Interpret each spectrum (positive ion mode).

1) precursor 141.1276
53.0030 6
67.0551 8 C5H7+ loss of C4H10O
71.0500 65 C4H7O+ loss of C5H10
71.0864 95 C5H11+ loss of C4H6O
72.0532 5
72.0898 8
81.0706 29 C6H9+ loss of C3H8O
85.0654 4
95.0863 8 C7H11+ loss of C2H6O
96.0451 15
96.0815 8
97.0290 4
99.0811 54 C6H11O+ loss of C3H6
100.0763 6
100.0846 6
123.0559 5
124.0398 18
141.1278 100 C9H17O+ (precursor)
Annotation: Ion C9H17O+, likely [M+H]+ of C9H16O; structure open. Confidence 0.72. tR 10.9 min.
Structure candidates for C9H16O [M+H]+, most likely first: 0.12 1-Nonen-4-one, C=CCC(=O)CCCCC; 0.88 other

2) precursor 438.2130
70.0660 100 C4H8N+
71.0693 5
85.0290 3
109.0290 4 C6H5O2+
110.0608 3
127.0396 4
128.0712 9 C6H10NO2+
130.0867 12 C6H12NO2+
137.1328 2
203.0535 4
256.1185 5 C12H18NO5+
274.1293 12 C12H20NO6+
275.1327 2
395.1674 4
438.2121 48 C22H32NO8+ (precursor)
Annotation: Tentative composition C22H32NO8+. Confidence 0.65. tR 10.9 min.

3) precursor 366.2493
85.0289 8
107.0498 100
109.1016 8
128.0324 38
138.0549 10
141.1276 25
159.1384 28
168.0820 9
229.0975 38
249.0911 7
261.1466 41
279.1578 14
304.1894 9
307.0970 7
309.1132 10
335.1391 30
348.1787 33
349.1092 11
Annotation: Small ions: 159.1384 C9H19O2+, 109.1016 C8H13+, 107.0498 C7H7O+, 85.0289 C4H5O2+. tR 10.9 min.

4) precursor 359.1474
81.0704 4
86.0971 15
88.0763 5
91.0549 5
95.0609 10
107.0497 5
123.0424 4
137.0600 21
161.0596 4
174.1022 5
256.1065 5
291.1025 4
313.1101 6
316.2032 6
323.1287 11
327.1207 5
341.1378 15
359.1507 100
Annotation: Losses from the precursor: H2O to 341.1378. Small ions: 107.0497 C7H7O+, 95.0609 C5H7N2+, 91.0549 C7H7+, 88.0763 C4H10NO+, 86.0971 C5H12N+, 81.0704 C6H9+. tR 11.0 min.

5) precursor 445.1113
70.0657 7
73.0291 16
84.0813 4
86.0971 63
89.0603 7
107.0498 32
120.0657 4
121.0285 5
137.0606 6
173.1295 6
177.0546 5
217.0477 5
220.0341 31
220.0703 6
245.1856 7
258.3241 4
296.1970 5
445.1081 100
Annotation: Small ions: 173.1295 C8H17N2O2+, 137.0606 C8H9O2+, 120.0657 C4H10NO3+, 107.0498 C7H7O+, 89.0603 C4H9O2+, 86.0971 C5H12N+, 84.0813 C5H10N+, 73.0291 C3H5O2+, 70.0657 C4H8N+. tR 11.0 min.

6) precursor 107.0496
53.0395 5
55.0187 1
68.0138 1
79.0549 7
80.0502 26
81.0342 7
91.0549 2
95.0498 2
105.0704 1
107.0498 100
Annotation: The ion is C7H7O+. tR 11.0 min.

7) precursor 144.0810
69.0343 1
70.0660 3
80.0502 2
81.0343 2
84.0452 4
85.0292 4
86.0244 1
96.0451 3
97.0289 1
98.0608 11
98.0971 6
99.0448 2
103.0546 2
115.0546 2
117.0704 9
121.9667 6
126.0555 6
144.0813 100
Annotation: Tentative composition C10H10N+. tR 11.0 min.

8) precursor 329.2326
67.0551 25 C5H7+
69.0707 33 C5H9+
81.0706 44 C6H9+
83.0863 27 C6H11+
84.0452 30
93.0707 37 C7H9+
95.0862 24 C7H11+
98.9849 59
106.0504 42
111.0810 30 C7H11O+
129.0664 35
129.0916 100 C7H13O2+
130.0503 39
130.0866 21
147.0769 23
201.1490 28 C11H21O3+
275.2020 23 C18H27O2+ loss of 3 H2O
293.2116 48
Annotation: Tentative composition C18H33O5+. Another ion of the same compound would help confirm this. Confidence 0.87. tR 11.0 min.

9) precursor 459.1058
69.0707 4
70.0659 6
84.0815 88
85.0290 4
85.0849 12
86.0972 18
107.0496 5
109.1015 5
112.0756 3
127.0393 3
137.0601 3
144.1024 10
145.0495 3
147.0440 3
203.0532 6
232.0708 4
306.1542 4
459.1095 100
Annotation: Small ions: 144.1024 C7H14NO2+, 109.1015 C8H13+, 107.0496 C7H7O+, 86.0972 C5H12N+, 84.0815 C5H10N+, 70.0659 C4H8N+. tR 11.0 min.

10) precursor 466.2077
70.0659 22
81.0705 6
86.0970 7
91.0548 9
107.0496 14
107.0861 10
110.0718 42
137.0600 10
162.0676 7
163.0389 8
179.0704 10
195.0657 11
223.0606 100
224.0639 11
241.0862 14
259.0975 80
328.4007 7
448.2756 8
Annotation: Small ions: 110.0718 C5H8N3+, 107.0861 C8H11+, 107.0496 C7H7O+, 91.0548 C7H7+, 86.0970 C5H12N+, 81.0705 C6H9+, 70.0659 C4H8N+. tR 11.0 min.

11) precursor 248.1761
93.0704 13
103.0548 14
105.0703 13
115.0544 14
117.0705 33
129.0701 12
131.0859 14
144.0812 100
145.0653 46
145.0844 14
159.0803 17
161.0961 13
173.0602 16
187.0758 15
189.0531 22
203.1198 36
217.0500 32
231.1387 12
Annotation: Losses from the precursor: C2H7N to 203.1198. Small ions: 145.0653 C10H9O+, 144.0812 C10H10N+, 131.0859 C10H11+, 129.0701 C10H9+, 117.0705 C9H9+, 115.0544 C9H7+, 105.0703 C8H9+, 103.0548 C8H7+, 93.0704 C7H9+. tR 11.0 min.

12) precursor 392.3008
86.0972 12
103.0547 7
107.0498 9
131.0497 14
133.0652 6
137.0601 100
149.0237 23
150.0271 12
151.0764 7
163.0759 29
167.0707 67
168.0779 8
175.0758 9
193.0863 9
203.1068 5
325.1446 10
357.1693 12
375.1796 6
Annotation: Tentative formulas, best first: C20H42NO6+ 0.54. Under C20H42NO6+: peaks explained: 203.1068 C13H15O2+, 193.0863 C11H13O3+, 175.0758 C11H11O2+, 167.0707 C9H11O3+, 163.0759 C10H11O2+, 151.0764 C9H11O2+, 137.0601 C8H9O2+, 133.0652 C9H9O+, 131.0497 C9H7O+, 107.0498 C7H7O+, 103.0547 C8H7+. tR 11.0 min.

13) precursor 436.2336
105.0704 8 C8H9+
119.0860 7 C9H11+
133.0656 11 C9H9O+
135.1174 3
147.0809 7 C10H11O+
149.0240 3
161.0599 9 C10H9O2+
167.0707 32 C9H11O3+
175.0759 100 C11H11O2+
176.0793 11
181.0491 3
193.0865 76 C11H13O3+
194.0898 9
355.1555 49 C21H23O5+ loss of C2H11NO2
356.1578 16
373.1652 19
374.1691 6
436.2309 7 C23H34NO7+ (precursor)
Annotation: Ion C23H34NO7+, likely [M+NH4]+ of C23H30O7; structure open. Confidence 0.75. tR 11.0 min.

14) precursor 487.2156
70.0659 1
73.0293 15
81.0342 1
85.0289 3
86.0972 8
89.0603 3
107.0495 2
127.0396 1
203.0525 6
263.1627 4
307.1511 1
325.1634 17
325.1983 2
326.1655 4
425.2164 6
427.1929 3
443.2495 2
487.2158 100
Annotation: Losses from the precursor: C6H10O5 to 325.1634. Small ions: 127.0396 C6H7O3+, 107.0495 C7H7O+, 89.0603 C4H9O2+, 86.0972 C5H12N+, 85.0289 C4H5O2+, 81.0342 C5H5O+, 73.0293 C3H5O2+, 70.0659 C4H8N+. tR 11.1 min.

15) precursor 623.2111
205.0477 66 C9H10NaO4+
206.0512 6
218.0562 2
232.0712 2
415.1367 2
429.1519 3
623.2115 100 C31H36NaO12+ (precursor)
Annotation: Ion C31H36NaO12+, likely [M+Na]+ of C31H36O12; structure open. Confidence 0.89. tR 11.1 min.

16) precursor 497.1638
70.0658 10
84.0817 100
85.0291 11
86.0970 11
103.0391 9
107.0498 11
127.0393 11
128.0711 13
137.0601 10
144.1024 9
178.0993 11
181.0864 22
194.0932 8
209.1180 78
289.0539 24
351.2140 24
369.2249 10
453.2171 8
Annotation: Small ions: 144.1024 C7H14NO2+, 128.0711 C6H10NO2+, 127.0393 C6H7O3+, 107.0498 C7H7O+, 103.0391 C4H7O3+, 86.0970 C5H12N+, 85.0291 C4H5O2+, 84.0817 C5H10N+, 70.0658 C4H8N+. tR 11.1 min.

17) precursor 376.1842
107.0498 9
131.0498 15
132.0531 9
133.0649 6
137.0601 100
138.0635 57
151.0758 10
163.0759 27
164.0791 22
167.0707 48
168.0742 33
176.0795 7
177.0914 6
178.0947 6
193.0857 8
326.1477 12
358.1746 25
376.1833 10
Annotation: Losses from the precursor: H2O to 358.1746. Small ions: 107.0498 C7H7O+. tR 11.1 min.

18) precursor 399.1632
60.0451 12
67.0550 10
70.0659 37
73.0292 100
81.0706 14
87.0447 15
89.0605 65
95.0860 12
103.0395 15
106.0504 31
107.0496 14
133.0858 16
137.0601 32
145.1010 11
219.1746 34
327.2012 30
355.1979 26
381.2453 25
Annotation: Small ions: 107.0496 C7H7O+, 106.0504 C3H8NO3+, 103.0395 C4H7O3+, 95.0860 C7H11+, 89.0605 C4H9O2+, 87.0447 C4H7O2+, 81.0706 C6H9+, 73.0292 C3H5O2+, 70.0659 C4H8N+, 67.0550 C5H7+, 60.0451 C2H6NO+. tR 11.1 min.

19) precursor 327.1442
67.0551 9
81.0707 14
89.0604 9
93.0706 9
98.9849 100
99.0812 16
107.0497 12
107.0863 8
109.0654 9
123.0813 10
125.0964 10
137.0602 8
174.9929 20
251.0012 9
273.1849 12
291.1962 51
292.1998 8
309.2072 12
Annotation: The ion is C16H23O7+. Another ion of the same compound would help confirm this. Much of the strong signal is not assigned to this ion. tR 11.1 min.

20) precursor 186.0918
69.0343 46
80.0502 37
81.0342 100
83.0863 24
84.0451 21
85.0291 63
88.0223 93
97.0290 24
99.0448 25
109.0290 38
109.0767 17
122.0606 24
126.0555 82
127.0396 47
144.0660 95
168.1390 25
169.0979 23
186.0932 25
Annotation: Tentative composition C12H12NO+. Much of the strong signal is not assigned to this ion. tR 11.1 min.

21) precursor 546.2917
70.0660 13
147.0442 7 C9H7O2+
199.1485 8 C15H19+
211.1478 8
239.1800 29 C18H23+
257.1905 90 C18H25O+
258.1941 22
259.2067 8 C18H27O+
275.2010 8
285.1856 69 C19H25O2+
286.1893 18
303.1963 74 C19H27O3+
304.1999 19
313.1805 9
331.1912 100
332.1952 21
349.2019 62 C20H29O5+
350.2057 17
Annotation: Ion C26H44NO11+, likely [M+NH4]+ of C26H40O11; structure open. Class: Prenol lipids. Confidence 0.99. tR 11.1 min.

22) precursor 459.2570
70.0658 1 C4H8N+
81.0704 1 C6H9+
84.0815 13 C5H10N+
86.0972 8 C5H12N+
91.0548 1 C7H7+
107.0862 1 C8H11+
109.0656 1 C7H9O+
119.0852 1 C9H11+
125.0969 1 C8H13O+
144.1023 1 C7H14NO2+
147.0445 1 C9H7O2+
187.1441 6
215.1392 3
235.1697 15 C15H23O2+
245.1868 3 C12H25N2O3+
281.1282 1
297.1680 1
459.2613 100 C19H35N6O7+ (precursor)
Annotation: Tentative composition C19H35N6O7+. The call may need more than this one scan. Confidence 0.56. tR 11.1 min.

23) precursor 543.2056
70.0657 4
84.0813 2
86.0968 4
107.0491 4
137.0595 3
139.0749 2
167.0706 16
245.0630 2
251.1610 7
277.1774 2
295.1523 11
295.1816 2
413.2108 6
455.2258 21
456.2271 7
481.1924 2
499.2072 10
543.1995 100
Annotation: Small ions: 86.0968 C5H12N+, 84.0813 C5H10N+, 70.0657 C4H8N+. tR 11.1 min.

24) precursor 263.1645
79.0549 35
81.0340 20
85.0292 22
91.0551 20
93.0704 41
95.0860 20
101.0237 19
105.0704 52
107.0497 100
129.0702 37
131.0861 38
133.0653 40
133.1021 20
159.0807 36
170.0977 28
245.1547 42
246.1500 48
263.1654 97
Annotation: Losses from the precursor: H2O to 245.1547. Small ions: 133.1021 C10H13+, 131.0861 C10H11+, 129.0702 C10H9+, 107.0497 C7H7O+, 105.0704 C8H9+, 101.0237 C4H5O3+, 95.0860 C7H11+, 93.0704 C7H9+, 91.0551 C7H7+, 85.0292 C4H5O2+, 81.0340 C5H5O+, 79.0549 C6H7+. tR 11.1 min.

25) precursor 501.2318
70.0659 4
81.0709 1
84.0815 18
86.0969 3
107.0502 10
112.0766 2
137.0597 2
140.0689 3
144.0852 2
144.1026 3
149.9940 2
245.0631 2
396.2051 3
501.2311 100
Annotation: Small ions: 144.1026 C7H14NO2+, 112.0766 C6H10NO+, 107.0502 C7H7O+, 86.0969 C5H12N+, 84.0815 C5H10N+, 70.0659 C4H8N+. tR 11.1 min.

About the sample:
Source: Cyrtopodium glutiniferum
Mass spectrometer: Q Exactive Plus
Study design: Extracts of the orchid Cyrtopodium glutiniferum from the Brazilian Atlantic Forest were profiled by LC-MS for bioprospecting of potentially therapeutic compounds. Runs come from two sample groups, each with three samples injected in triplicate.
Preparation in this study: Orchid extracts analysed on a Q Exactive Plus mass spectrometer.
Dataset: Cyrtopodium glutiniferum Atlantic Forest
